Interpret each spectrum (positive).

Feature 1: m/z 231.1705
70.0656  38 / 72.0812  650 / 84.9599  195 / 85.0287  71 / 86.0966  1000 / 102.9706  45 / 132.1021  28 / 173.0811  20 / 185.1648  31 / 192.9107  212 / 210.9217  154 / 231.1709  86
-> Likely formula C11H22N2O3 ([M+H]+, ion C11H23N2O3+). Class: Carboxylic acids and derivatives. Retention 40 s.
Annotated peaks: m/z 72.0812 C4H10N+ (C7H13NO3 lost) | m/z 85.0287 C4H5O2+ (C7H18N2O lost) | m/z 86.0966 C5H12N+ (C6H11NO3 lost) | m/z 231.1709 C11H23N2O3+ precursor
Possible structures for C11H22N2O3 [M+H]+ (probability): Valylleucine, CC(C)CC(NC(=O)C(N)C(C)C)C(=O)O: 0.18 | ValylIsoleucine, CCC(C)C(NC(=O)C(N)C(C)C)C(=O)O: 0.08 | not listed: 0.74

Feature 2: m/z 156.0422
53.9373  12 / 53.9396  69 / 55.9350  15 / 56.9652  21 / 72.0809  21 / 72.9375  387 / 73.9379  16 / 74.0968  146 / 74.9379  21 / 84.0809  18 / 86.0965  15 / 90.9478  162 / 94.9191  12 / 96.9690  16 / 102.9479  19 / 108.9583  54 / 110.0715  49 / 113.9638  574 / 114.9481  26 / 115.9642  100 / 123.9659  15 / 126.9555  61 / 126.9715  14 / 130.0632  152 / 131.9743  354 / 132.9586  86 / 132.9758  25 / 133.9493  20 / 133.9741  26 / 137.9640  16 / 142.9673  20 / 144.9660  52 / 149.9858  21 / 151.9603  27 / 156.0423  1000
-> Likely inorganic or metal-containing ion. This scan alone may not settle the call. Retention 43 s.

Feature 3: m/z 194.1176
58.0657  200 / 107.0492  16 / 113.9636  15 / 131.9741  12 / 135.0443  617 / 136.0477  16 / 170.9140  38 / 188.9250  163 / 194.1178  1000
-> Tentatively (4-carboxyphenyl)methyl-trimethylazanium, C[N+](C)(C)Cc1ccc(C(=O)O)cc1 or a related isomer (C11H16NO2, [M]+). Class: Benzene and substituted derivatives. Retention 33 s.
Annotated peaks: m/z 58.0657 C3H8N+ (C8H8O2 lost) | m/z 135.0443 C8H7O2+ (C3H9N lost) | m/z 194.1178 C11H16NO2+ precursor
Possible structures for C11H16NO2 [M]+ (probability): (4-carboxyphenyl)methyl-trimethylazanium, C[N+](C)(C)Cc1ccc(C(=O)O)cc1: 0.43 | (3-carboxyphenyl)methyl-trimethylazanium, C[N+](C)(C)Cc1cccc(C(=O)O)c1: 0.03 | not listed: 0.54

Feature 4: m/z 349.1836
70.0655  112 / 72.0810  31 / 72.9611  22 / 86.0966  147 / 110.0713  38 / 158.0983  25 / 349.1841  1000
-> Fragments with one fitting formula: 110.0713 C5H8N3+, 86.0966 C5H12N+, 72.0810 C4H10N+, 70.0655 C4H8N+. Retention 130 s.

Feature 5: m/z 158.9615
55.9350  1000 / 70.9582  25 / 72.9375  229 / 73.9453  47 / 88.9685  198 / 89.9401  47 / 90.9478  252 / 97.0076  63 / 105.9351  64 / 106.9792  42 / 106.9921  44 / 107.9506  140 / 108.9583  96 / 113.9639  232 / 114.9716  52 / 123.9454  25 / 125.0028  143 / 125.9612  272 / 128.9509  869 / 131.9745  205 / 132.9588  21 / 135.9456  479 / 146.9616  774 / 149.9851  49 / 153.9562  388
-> Likely inorganic or metal-containing ion. Retention 63 s.

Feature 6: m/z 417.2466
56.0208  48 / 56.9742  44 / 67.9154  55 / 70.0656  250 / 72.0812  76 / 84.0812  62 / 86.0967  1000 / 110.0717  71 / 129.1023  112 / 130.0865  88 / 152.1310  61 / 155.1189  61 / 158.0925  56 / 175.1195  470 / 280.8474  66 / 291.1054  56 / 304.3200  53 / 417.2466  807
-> Likely formula C17H32N6O6 ([M+H]+, ion C17H33N6O6+). Retention 33 s.
Annotated peaks: m/z 70.0656 C4H8N+ | m/z 72.0812 C4H10N+ | m/z 84.0812 C5H10N+ | m/z 86.0967 C5H12N+ | m/z 110.0717 C5H8N3+ | m/z 129.1023 C6H13N2O+ | m/z 130.0865 C6H12NO2+ | m/z 155.1189 C8H15N2O+ | m/z 158.0925 C6H12N3O2+ | m/z 175.1195 C6H15N4O2+ | m/z 291.1054 C8H15N6O6+ (C9H18 lost) | m/z 417.2466 C17H33N6O6+ precursor

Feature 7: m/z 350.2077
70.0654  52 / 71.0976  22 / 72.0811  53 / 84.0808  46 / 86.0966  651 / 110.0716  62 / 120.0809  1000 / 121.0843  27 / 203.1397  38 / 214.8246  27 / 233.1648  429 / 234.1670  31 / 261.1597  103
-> Tentatively Phe-Ile-Ala, CCC(C)C(NC(=O)C(N)Cc1ccccc1)C(=O)NC(C)C(=O)O or a related isomer (C18H27N3O4, [M+H]+). Class: Polypeptides. Retention 142 s.
Annotated peaks: m/z 70.0654 C4H8N+ | m/z 72.0811 C4H10N+ | m/z 84.0808 C5H10N+ | m/z 86.0966 C5H12N+ | m/z 110.0716 C5H8N3+ | m/z 120.0809 C8H10N+ | m/z 233.1648 C14H21N2O+ (C4H7NO3 lost) | m/z 261.1597 C15H21N2O2+ (C3H7NO2 lost)
Possible structures for C18H27N3O4 [M+H]+ (probability): Phe-Ile-Ala, CCC(C)C(NC(=O)C(N)Cc1ccccc1)C(=O)NC(C)C(=O)O: 0.07 | Leu-Phe-Ala, CC(C)CC(N)C(=O)NC(Cc1ccccc1)C(=O)NC(C)C(=O)O: 0.06 | Ile-Phe-Ala, CCC(C)C(N)C(=O)NC(Cc1ccccc1)C(=O)NC(C)C(=O)O: 0.04 | Phe-Ala-Ile, CCC(C)C(NC(=O)C(C)NC(=O)C(N)Cc1ccccc1)C(=O)O: 0.03 | not listed: 0.80

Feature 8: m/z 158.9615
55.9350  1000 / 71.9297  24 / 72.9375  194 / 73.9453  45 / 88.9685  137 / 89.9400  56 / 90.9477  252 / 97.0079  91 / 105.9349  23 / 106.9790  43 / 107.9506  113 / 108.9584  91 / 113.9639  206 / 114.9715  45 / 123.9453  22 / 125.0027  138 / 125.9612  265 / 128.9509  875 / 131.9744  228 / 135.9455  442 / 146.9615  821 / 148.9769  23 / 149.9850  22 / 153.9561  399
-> Likely inorganic or metal-containing ion. Retention 93 s.

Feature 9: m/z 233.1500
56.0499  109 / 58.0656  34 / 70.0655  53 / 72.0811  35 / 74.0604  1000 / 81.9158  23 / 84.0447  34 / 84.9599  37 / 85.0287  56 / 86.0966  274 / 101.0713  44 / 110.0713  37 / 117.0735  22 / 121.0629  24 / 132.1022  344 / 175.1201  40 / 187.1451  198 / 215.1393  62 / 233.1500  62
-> Likely formula C10H20N2O4 ([M+H]+, ion C10H21N2O4+). Class: Carboxylic acids and derivatives. Retention 31 s.
Annotated peaks: m/z 56.0499 C3H6N+ (C7H15NO4 lost) | m/z 70.0655 C4H8N+ (C6H13NO4 lost) | m/z 74.0604 C3H8NO+ (C7H13NO3 lost) | m/z 85.0287 C4H5O2+ (C6H16N2O2 lost) | m/z 86.0966 C5H12N+ (C5H9NO4 lost) | m/z 101.0713 C4H9N2O+ (C6H12O3 lost) | m/z 132.1022 C6H14NO2+ (C4H7NO2 lost) | m/z 187.1451 C9H19N2O2+ (CH2O2 lost) | m/z 215.1393 C10H19N2O3+ (H2O lost) | m/z 233.1500 C10H21N2O4+ precursor
Possible structures for C10H20N2O4 [M+H]+ (probability): Threonylleucine, CC(C)CC(NC(=O)C(N)C(C)O)C(=O)O: 0.30 | Thr-Ile, CCC(C)C(NC(=O)C(N)C(C)O)C(=O)O: 0.10 | not listed: 0.60

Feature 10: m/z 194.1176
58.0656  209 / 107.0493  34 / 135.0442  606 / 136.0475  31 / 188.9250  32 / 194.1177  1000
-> [M]+ of C11H16NO2; best candidate, uncertain: (4-carboxyphenyl)methyl-trimethylazanium, C[N+](C)(C)Cc1ccc(C(=O)O)cc1. Retention 123 s.
Annotated peaks: m/z 58.0656 C3H8N+ (C8H8O2 lost) | m/z 107.0493 C7H7O+ (C4H9NO lost) | m/z 135.0442 C8H7O2+ (C3H9N lost) | m/z 194.1177 C11H16NO2+ precursor
Possible structures for C11H16NO2 [M]+ (probability): (4-carboxyphenyl)methyl-trimethylazanium, C[N+](C)(C)Cc1ccc(C(=O)O)cc1: 0.58 | (3-carboxyphenyl)methyl-trimethylazanium, C[N+](C)(C)Cc1cccc(C(=O)O)c1: 0.06 | not listed: 0.36

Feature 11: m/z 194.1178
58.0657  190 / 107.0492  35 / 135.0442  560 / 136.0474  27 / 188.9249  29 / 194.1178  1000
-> [M]+ of C11H16NO2; best candidate, uncertain: (4-carboxyphenyl)methyl-trimethylazanium, C[N+](C)(C)Cc1ccc(C(=O)O)cc1. Retention 93 s.
Annotated peaks: m/z 58.0657 C3H8N+ (C8H8O2 lost) | m/z 107.0492 C7H7O+ (C4H9NO lost) | m/z 135.0442 C8H7O2+ (C3H9N lost) | m/z 194.1178 C11H16NO2+ precursor
Possible structures for C11H16NO2 [M]+ (probability): (4-carboxyphenyl)methyl-trimethylazanium, C[N+](C)(C)Cc1ccc(C(=O)O)cc1: 0.58 | (3-carboxyphenyl)methyl-trimethylazanium, C[N+](C)(C)Cc1cccc(C(=O)O)c1: 0.06 | not listed: 0.36

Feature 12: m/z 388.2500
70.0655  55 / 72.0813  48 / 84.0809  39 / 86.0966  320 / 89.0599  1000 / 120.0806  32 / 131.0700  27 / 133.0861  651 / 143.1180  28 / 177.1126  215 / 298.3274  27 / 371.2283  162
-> Fragments with one fitting formula: 133.0861 C6H13O3+, 89.0599 C4H9O2+, 86.0966 C5H12N+, 70.0655 C4H8N+. Retention 144 s.

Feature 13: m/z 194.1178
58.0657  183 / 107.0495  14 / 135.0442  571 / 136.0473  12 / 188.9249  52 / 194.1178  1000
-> [M]+ of C11H16NO2; best candidate, uncertain: (4-carboxyphenyl)methyl-trimethylazanium, C[N+](C)(C)Cc1ccc(C(=O)O)cc1. Retention 63 s.
Annotated peaks: m/z 58.0657 C3H8N+ (C8H8O2 lost) | m/z 135.0442 C8H7O2+ (C3H9N lost) | m/z 194.1178 C11H16NO2+ precursor
Possible structures for C11H16NO2 [M]+ (probability): (4-carboxyphenyl)methyl-trimethylazanium, C[N+](C)(C)Cc1ccc(C(=O)O)cc1: 0.58 | (3-carboxyphenyl)methyl-trimethylazanium, C[N+](C)(C)Cc1cccc(C(=O)O)c1: 0.06 | not listed: 0.36

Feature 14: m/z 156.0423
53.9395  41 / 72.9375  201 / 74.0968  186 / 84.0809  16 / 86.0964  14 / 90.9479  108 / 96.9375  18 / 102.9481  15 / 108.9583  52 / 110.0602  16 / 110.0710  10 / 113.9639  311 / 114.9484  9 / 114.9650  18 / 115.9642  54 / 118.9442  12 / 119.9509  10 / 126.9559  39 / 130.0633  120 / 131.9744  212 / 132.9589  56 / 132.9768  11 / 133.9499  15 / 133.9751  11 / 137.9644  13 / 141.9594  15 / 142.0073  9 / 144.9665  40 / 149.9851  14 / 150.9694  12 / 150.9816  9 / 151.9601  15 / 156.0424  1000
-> Likely inorganic or metal-containing ion. This scan alone may not settle the call. Retention 73 s.

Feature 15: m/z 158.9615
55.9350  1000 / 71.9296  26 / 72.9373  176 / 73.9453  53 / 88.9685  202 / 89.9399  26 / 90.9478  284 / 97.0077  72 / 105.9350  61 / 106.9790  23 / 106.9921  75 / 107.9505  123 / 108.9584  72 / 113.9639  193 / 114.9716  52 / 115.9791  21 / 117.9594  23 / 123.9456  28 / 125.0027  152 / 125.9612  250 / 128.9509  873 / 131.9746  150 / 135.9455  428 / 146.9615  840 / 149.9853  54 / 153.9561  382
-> Likely inorganic or metal-containing ion. Retention 123 s.

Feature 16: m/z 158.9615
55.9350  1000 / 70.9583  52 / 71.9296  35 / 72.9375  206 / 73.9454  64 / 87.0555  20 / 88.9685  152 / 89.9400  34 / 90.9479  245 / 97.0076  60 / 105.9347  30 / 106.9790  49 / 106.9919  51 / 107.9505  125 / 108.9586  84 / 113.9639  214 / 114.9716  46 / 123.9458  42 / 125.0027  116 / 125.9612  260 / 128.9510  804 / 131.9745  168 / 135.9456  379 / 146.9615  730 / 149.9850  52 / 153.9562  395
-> Likely inorganic or metal-containing ion. Retention 33 s.

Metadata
Mass spectrometer: Q Exactive
Study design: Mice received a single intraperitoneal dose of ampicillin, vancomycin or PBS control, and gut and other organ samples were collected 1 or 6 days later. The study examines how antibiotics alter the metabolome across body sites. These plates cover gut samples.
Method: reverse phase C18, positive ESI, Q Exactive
Run type: blank
Data set: ABX 3D Mouse Plates 1-16
Tags: 3DMouse
